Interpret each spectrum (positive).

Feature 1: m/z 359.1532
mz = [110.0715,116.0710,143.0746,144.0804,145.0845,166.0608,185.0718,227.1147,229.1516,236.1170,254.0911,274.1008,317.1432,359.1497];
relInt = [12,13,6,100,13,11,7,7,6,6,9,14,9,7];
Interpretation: Formula candidates: C18H23N4O2S+ (92% of fragment height). Low-mass fragments fit 116.0710 C5H10NO2+. Observed at 4.2 min.

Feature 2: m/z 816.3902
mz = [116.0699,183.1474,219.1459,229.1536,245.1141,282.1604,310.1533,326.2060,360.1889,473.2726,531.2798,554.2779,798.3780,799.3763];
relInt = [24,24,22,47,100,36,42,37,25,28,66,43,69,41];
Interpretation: Neutral losses: H2O to 798.3780. Low-mass fragments fit 116.0699 C5H10NO2+. Observed at 4.6 min.

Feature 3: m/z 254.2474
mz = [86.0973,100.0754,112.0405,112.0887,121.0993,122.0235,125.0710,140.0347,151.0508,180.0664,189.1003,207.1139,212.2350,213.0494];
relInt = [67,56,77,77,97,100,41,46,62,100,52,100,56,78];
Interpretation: Neutral losses: C2H2O to 212.2350. Low-mass fragments fit 86.0973 C5H12N+. Commonly read as 86.0973 (leucine or isoleucine immonium), though other structures fit. Observed at 5.0 min.

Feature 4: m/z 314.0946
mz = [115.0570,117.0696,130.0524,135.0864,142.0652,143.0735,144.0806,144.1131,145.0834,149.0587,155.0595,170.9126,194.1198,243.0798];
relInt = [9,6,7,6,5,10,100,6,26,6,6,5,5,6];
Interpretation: Formula candidates: C16H16N3O2S+ (85% of fragment height). Top candidate: [M+H]+ of C16H15N3O2S. Under C16H16N3O2S+: assigned ions: 155.0595 C10H7N2+, 149.0587 C9H9O2+, 144.0806 C10H10N+, 142.0652 C10H8N+, 117.0696 C9H9+, 115.0570 C6H11S+. Observed at 5.2 min.

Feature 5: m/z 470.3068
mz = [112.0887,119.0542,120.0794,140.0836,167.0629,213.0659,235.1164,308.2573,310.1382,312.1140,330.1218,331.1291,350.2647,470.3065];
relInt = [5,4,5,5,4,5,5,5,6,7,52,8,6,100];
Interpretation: Neutral losses: C6H10O5 to 308.2573. Observed at 5.2 min.

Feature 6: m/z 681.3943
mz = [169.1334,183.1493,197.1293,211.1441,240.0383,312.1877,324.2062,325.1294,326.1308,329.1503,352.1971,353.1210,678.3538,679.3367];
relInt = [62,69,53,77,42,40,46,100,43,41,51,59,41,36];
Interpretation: No confident match or formula. Observed at 5.3 min.

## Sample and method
Source given for the study: environmental samples
Acquired on: maXis
Preparation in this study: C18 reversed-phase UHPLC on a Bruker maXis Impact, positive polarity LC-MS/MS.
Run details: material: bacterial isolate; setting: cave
Dataset: Cave Bacteria Metabolic Profiling
